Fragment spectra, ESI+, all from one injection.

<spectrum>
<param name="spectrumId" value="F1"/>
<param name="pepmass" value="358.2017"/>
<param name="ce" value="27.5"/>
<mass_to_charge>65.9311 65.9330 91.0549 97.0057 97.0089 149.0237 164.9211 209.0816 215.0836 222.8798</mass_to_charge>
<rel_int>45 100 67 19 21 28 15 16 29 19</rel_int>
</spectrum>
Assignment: Best ion formula, uncertain: C21H28NO4+. A better scan would help confirm this. Much of the strong signal is not assigned to this ion. Elutes at 1108 s.

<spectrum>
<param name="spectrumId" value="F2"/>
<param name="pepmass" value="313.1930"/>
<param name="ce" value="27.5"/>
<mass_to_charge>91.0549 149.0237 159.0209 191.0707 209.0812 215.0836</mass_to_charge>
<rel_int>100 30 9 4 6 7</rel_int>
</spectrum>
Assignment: Ranked ion formulas (unconfirmed): C17H30O3P+ (60% of fragment height). By mass alone: 91.0549 C7H7+. The spectrum may be mixed. Elutes at 1109 s.

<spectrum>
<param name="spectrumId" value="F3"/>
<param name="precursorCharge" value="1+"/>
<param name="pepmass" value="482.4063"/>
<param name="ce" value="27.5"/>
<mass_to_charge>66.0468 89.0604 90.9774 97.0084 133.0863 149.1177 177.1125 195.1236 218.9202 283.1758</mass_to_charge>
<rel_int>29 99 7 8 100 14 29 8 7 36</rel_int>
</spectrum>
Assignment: Ion C25H56NO7+, likely [M+NH4]+ of C25H52O7; structure open. Elutes at 1108 s.
Chance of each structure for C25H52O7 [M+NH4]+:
CCCCCCCCCCCCCOCCOCCOCCOCCOCCOCCO: 27%
CCCCCCCCCCCC(C)OCCOCCOCCOCCOCCOCCO (in silico): 8%
none of these: 65%
Peak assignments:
149.1177: C7H17O3+
195.1236: C8H19O5+
283.1758: C12H27O7+ (loss of C13H29N)

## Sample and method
Sample origin: Homo sapiens
Acquired on: Thermo Q Exactive Orbitrap
Study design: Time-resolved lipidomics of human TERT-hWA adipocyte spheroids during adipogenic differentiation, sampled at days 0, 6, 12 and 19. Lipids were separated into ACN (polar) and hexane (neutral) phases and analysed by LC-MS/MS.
Strain: TERT-hWA
Treatment: adipogenic differentiation cocktail
Material: Adipocyte spheroids
Extract: ACN phase
Method: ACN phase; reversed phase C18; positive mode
Time: day 19
Study: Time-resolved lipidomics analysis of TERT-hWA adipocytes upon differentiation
